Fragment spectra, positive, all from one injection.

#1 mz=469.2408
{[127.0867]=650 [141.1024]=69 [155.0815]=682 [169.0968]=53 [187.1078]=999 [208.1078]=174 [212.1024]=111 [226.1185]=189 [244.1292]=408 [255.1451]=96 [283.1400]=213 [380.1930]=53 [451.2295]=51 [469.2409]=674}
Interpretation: Tentatively CC(NC(=O)C1CCCN1C(=O)CNC(=O)C(C)NC(=O)C1CCCN1C(=O)CN)C(=O)O or a related isomer (C20H32N6O7, [M+H]+). Observed at 0.9 min.
Chance of each structure for C20H32N6O7 [M+H]+: CC(NC(=O)C1CCCN1C(=O)CNC(=O)C(C)NC(=O)C1CCCN1C(=O)CN)C(=O)O (67%) | other (33%)
Peak assignments: 469.2409: precursor | 380.1930: C17H26N5O5+ | 283.1400: C12H19N4O4+ | 244.1292: C10H18N3O4+ | 226.1185: C10H16N3O3+ | 212.1024: C7H12N6O2+• | 208.1078: C10H14N3O2+ | 187.1078: C8H15N2O3+ | 169.0968: C8H13N2O2+ | 155.0815: C7H11N2O2+ | 141.1024: C7H13N2O+ | 127.0867: C6H11N2O+

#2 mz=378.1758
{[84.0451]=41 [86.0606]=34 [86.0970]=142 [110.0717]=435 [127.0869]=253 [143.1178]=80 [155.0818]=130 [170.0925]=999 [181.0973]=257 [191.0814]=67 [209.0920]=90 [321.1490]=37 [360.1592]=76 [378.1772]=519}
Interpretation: Small ions: 170.0925 C7H12N3O2+, 155.0818 C7H11N2O2+, 143.1178 C7H15N2O+, 127.0869 C6H11N2O+, 110.0717 C5H8N3+, 86.0970 C5H12N+. Commonly read as 110.0717 (histidine immonium), though other structures fit. Observed at 1.0 min.

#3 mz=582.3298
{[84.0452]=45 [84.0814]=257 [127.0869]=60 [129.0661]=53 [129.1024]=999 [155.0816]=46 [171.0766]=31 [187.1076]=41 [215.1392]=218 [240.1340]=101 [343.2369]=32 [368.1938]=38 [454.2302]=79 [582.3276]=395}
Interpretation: Small ions: 129.1024 C6H13N2O+, 129.0661 C5H9N2O2+, 127.0869 C6H11N2O+, 84.0814 C5H10N+. Commonly read as 84.0814 (lysine or pipecolate immonium), though other structures fit. Observed at 1.0 min.

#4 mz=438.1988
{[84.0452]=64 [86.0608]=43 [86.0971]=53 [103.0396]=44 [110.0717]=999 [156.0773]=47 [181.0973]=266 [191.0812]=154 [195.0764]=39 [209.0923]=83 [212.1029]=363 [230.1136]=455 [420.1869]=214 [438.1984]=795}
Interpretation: Small ions: 110.0717 C5H8N3+. Commonly read as 110.0717 (histidine immonium), though other structures fit. Tentative formulas, best first: C19H28N5O7+ (71% of fragment height). Observed at 0.8 min.

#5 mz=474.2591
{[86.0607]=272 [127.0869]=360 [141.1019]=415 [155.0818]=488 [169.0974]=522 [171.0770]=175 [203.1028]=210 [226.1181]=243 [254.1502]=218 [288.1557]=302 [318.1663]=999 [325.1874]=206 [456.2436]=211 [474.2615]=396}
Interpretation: Small ions: 171.0770 C7H11N2O3+, 169.0974 C8H13N2O2+, 155.0818 C7H11N2O2+, 127.0869 C6H11N2O+, 86.0607 C4H8NO+. Observed at 0.9 min.

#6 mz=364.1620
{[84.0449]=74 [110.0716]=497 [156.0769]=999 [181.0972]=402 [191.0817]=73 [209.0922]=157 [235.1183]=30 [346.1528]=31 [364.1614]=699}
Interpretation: Tentative formulas, best first: C16H22N5O5+ (93% of fragment height). If right, neutral C16H21N5O5, [M+H]+. Under C16H22N5O5+: assigned ions: 209.0922 C10H13N2O3+, 191.0817 C10H11N2O2+, 181.0972 C9H13N2O2+, 156.0769 C6H10N3O2+, 110.0716 C5H8N3+, 84.0449 C4H6NO+. Observed at 0.8 min.

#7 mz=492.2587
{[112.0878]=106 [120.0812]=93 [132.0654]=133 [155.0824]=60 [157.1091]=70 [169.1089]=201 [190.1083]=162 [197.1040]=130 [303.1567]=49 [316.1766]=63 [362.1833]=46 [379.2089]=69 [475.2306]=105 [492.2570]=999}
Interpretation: Small ions: 169.1089 C7H13N4O+, 157.1091 C6H13N4O+, 132.0654 C5H10NO3+, 120.0812 C8H10N+. Commonly read as 120.0812 (phenylalanine immonium), though other structures fit. Observed at 0.9 min.

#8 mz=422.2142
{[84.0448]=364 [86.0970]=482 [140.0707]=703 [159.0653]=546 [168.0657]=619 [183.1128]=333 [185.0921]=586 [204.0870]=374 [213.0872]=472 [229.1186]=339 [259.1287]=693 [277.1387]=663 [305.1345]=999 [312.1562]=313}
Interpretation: Small ions: 168.0657 C8H10NO3+, 159.0653 C7H11O4+, 140.0707 C7H10NO2+, 86.0970 C5H12N+, 84.0448 C4H6NO+. Commonly read as 86.0970 (leucine or isoleucine immonium), 84.0448 (glutamate or glutamine fragment), though other structures fit. Observed at 0.9 min.

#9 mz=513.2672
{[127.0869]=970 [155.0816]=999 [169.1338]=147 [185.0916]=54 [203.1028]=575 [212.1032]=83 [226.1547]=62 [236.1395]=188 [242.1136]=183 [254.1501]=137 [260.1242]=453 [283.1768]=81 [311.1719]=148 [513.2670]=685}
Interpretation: Likely CC(C)C(NC(=O)C1CCCN1C(=O)CN)C(=O)NCC(=O)N1CCCC1C(=O)NC(CO)C(=O)O or a close isomer (C22H36N6O8, [M+H]+). Observed at 1.1 min.
Chance of each structure for C22H36N6O8 [M+H]+: CC(C)C(NC(=O)C1CCCN1C(=O)CN)C(=O)NCC(=O)N1CCCC1C(=O)NC(CO)C(=O)O (72%) | other (28%)
Peak assignments: 513.2670: precursor | 311.1719: C14H23N4O4+ | 283.1768: C13H23N4O3+ | 260.1242: C10H18N3O5+ | 254.1501: C12H20N3O3+ | 242.1136: C10H16N3O4+ | 236.1395: C12H18N3O2+ | 226.1547: C11H20N3O2+ | 212.1032: C9H14N3O3+ | 203.1028: C8H15N2O4+ | 185.0916: C8H13N2O3+ | 169.1338: C9H17N2O+ | 155.0816: C7H11N2O2+ | 127.0869: C6H11N2O+

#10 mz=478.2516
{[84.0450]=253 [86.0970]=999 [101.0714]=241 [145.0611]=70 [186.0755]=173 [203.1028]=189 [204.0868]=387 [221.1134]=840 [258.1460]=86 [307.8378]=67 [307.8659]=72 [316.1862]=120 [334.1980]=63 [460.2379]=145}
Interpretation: Small ions: 145.0611 C5H9N2O3+, 101.0714 C4H9N2O+, 86.0970 C5H12N+, 84.0450 C4H6NO+. Commonly read as 86.0970 (leucine or isoleucine immonium), 84.0450 (glutamate or glutamine fragment), though other structures fit. Observed at 0.9 min.

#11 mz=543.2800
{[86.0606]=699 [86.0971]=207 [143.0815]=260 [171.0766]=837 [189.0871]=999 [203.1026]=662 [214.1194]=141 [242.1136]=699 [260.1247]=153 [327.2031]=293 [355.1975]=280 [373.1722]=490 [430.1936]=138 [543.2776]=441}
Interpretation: Small ions: 171.0766 C7H11N2O3+, 143.0815 C6H11N2O2+, 86.0971 C5H12N+, 86.0606 C4H8NO+. Commonly read as 86.0971 (leucine or isoleucine immonium), though other structures fit. Observed at 1.0 min.

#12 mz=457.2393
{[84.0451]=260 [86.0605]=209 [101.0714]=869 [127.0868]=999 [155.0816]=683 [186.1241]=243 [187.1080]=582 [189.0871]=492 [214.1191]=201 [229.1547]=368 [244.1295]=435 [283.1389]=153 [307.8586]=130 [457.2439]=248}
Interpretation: Small ions: 155.0816 C7H11N2O2+, 127.0868 C6H11N2O+, 101.0714 C4H9N2O+, 86.0605 C4H8NO+. Observed at 1.0 min.

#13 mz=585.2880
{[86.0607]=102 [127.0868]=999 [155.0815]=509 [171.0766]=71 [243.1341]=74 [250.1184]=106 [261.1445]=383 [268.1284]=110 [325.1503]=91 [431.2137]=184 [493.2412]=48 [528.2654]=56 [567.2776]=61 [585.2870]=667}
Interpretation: Small ions: 171.0766 C7H11N2O3+, 155.0815 C7H11N2O2+, 127.0868 C6H11N2O+, 86.0607 C4H8NO+. Observed at 0.9 min.

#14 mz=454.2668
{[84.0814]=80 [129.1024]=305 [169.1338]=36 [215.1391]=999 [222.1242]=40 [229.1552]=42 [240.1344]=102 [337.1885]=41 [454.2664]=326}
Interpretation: Small ions: 129.1024 C6H13N2O+, 84.0814 C5H10N+. Observed at 1.0 min.

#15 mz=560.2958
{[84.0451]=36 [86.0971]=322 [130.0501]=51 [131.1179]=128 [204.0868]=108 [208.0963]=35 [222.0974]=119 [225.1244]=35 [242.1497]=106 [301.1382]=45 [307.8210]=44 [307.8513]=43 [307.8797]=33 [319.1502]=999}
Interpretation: Small ions: 131.1179 C6H15N2O+, 130.0501 C5H8NO3+, 86.0971 C5H12N+. Commonly read as 86.0971 (leucine or isoleucine immonium), though other structures fit. Observed at 1.1 min.

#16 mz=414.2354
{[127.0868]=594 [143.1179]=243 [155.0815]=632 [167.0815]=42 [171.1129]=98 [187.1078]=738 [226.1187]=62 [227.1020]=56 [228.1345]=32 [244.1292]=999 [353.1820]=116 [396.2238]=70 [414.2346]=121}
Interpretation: Likely CC(N)C(=O)NC(C(=O)NCC(=O)N1CCCC1C(=O)NC(C)C(=O)O)C(C)C or a close isomer (C18H31N5O6, [M+H]+). Observed at 1.0 min.
Chance of each structure for C18H31N5O6 [M+H]+: CC(N)C(=O)NC(C(=O)NCC(=O)N1CCCC1C(=O)NC(C)C(=O)O)C(C)C (73%) | other (27%)
Peak assignments: 414.2346: precursor | 353.1820: C16H25N4O5+ | 244.1292: C10H18N3O4+ | 226.1187: C10H16N3O3+ | 187.1078: C8H15N2O3+ | 171.1129: C8H15N2O2+ | 167.0815: C8H11N2O2+ | 155.0815: C7H11N2O2+ | 143.1179: C7H15N2O+ | 127.0868: C6H11N2O+

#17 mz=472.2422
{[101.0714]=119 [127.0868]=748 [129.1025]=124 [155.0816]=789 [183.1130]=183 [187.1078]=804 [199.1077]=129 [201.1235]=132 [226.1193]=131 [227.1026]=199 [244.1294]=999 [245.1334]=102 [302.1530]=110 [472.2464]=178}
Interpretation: Small ions: 155.0816 C7H11N2O2+, 129.1025 C6H13N2O+, 127.0868 C6H11N2O+, 101.0714 C4H9N2O+. Observed at 1.1 min.

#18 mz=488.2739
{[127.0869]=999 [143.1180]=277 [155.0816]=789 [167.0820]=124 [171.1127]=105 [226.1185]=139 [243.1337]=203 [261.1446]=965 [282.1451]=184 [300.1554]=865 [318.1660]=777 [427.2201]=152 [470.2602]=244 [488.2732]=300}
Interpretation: Small ions: 171.1127 C8H15N2O2+, 167.0820 C8H11N2O2+, 155.0816 C7H11N2O2+, 143.1180 C7H15N2O+, 127.0869 C6H11N2O+. Tentative formulas, best first: C24H39N3NaO6+ (90% of fragment height). Observed at 1.0 min.

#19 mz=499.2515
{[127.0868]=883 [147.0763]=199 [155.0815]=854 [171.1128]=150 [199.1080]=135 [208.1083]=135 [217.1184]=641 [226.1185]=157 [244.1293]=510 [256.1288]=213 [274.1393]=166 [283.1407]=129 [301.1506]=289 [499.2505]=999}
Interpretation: Small ions: 171.1128 C8H15N2O2+, 155.0815 C7H11N2O2+, 147.0763 C5H11N2O3+, 127.0868 C6H11N2O+. Tentative formulas, best first: C21H35N6O8+ (97% of fragment height). Observed at 0.9 min.

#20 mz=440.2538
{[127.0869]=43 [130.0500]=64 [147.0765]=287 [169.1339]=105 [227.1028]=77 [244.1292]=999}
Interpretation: Small ions: 169.1339 C9H17N2O+, 147.0765 C5H11N2O3+, 130.0500 C5H8NO3+. Tentative formulas, best first: C25H34N3O4+ (97% of fragment height). Observed at 0.9 min.

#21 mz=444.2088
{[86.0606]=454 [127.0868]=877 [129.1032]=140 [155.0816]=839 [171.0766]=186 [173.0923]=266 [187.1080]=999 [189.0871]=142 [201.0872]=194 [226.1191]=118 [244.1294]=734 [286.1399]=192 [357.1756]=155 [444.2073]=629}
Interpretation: Ion formula probably C18H30N5O8+. Observed at 0.8 min.
Peak assignments: 444.2073: precursor | 286.1399: C12H20N3O5+ | 244.1294: C10H18N3O4+ | 226.1191: C10H16N3O3+ | 201.0872: C8H13N2O4+ | 189.0871: C7H13N2O4+ | 187.1080: C8H15N2O3+ | 173.0923: C7H13N2O3+ | 171.0766: C7H11N2O3+ | 155.0816: C7H11N2O2+ | 129.1032: C6H13N2O+ | 127.0868: C6H11N2O+ | 86.0606: C4H8NO+

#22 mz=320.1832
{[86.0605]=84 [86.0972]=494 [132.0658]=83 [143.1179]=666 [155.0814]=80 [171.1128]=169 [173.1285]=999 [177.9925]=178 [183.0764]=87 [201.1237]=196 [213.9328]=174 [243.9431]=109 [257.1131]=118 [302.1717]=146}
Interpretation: Small ions: 173.1285 C8H17N2O2+, 171.1128 C8H15N2O2+, 155.0814 C7H11N2O2+, 143.1179 C7H15N2O+, 132.0658 C5H10NO3+, 86.0605 C4H8NO+. Observed at 0.9 min.

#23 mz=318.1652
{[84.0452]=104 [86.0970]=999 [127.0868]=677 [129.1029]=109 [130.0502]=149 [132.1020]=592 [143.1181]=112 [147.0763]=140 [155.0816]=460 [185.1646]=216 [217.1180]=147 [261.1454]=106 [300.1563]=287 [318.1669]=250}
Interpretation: Ion formula probably C13H24N3O6+. This scan alone may not settle the call. Observed at 0.8 min.
Peak assignments: 318.1669: precursor | 300.1563: C13H22N3O5+ | 261.1454: C11H21N2O5+ | 217.1180: C9H17N2O4+ | 185.1646: C10H21N2O+ | 155.0816: C7H11N2O2+ | 147.0763: C5H11N2O3+ | 143.1181: C7H15N2O+ | 132.1020: C6H14NO2+ | 130.0502: C5H8NO3+ | 129.1029: C6H13N2O+ | 127.0868: C6H11N2O+ | 86.0970: C5H12N+ | 84.0452: C4H6NO+

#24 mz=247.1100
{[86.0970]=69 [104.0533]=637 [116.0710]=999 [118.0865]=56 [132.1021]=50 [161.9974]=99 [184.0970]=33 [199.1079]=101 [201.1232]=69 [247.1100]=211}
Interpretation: Precursor loses CH4S to 199.1079. Small ions: 118.0865 C5H12NO2+, 116.0710 C5H10NO2+, 86.0970 C5H12N+. Observed at 1.0 min.

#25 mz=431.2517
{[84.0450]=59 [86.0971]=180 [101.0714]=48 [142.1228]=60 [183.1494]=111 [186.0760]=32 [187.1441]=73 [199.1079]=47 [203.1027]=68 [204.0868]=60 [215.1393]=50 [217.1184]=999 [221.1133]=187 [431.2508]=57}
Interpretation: Small ions: 142.1228 C8H16NO+, 86.0971 C5H12N+, 84.0450 C4H6NO+. Commonly read as 86.0971 (leucine or isoleucine immonium), though other structures fit. Tentative formulas, best first: C22H36N2NaO5+ (89% of fragment height). Observed at 0.9 min.

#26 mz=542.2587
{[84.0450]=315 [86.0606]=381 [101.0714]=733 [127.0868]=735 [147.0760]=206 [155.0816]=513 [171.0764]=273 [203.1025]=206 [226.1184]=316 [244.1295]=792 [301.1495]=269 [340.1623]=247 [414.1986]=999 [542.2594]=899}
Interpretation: Small ions: 171.0764 C7H11N2O3+, 155.0816 C7H11N2O2+, 127.0868 C6H11N2O+, 101.0714 C4H9N2O+, 86.0606 C4H8NO+, 84.0450 C4H6NO+. Commonly read as 84.0450 (glutamate or glutamine fragment), though other structures fit. Observed at 0.8 min.

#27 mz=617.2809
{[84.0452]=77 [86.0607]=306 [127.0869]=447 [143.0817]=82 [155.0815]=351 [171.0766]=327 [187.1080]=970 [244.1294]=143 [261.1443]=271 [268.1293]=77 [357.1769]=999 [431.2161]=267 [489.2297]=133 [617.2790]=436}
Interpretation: Small ions: 171.0766 C7H11N2O3+, 155.0815 C7H11N2O2+, 143.0817 C6H11N2O2+, 127.0869 C6H11N2O+. Observed at 0.8 min.

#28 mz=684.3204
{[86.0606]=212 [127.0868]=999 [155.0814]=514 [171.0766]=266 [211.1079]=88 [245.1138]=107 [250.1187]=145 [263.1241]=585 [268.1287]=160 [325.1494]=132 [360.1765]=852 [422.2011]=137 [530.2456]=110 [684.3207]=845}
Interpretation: Small ions: 171.0766 C7H11N2O3+, 155.0814 C7H11N2O2+, 127.0868 C6H11N2O+, 86.0606 C4H8NO+. Observed at 0.9 min.

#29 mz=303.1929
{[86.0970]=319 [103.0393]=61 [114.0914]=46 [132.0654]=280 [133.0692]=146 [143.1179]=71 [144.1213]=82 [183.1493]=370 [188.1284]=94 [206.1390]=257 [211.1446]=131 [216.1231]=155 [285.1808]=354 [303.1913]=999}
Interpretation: Small ions: 143.1179 C7H15N2O+, 132.0654 C5H10NO3+, 114.0914 C6H12NO+, 103.0393 C4H7O3+, 86.0970 C5H12N+. Commonly read as 86.0970 (leucine or isoleucine immonium), though other structures fit. Observed at 1.1 min.

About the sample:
Sample origin: Pseudomonas sp.
Mass spectrometer: Q-Exactive
Strain: SBMP6
Project: Non-targted MS/MS Natural Product Screening of Pseudomonas strains
Keywords: Natural Product Discovery, Pseudomonas, MS/MS
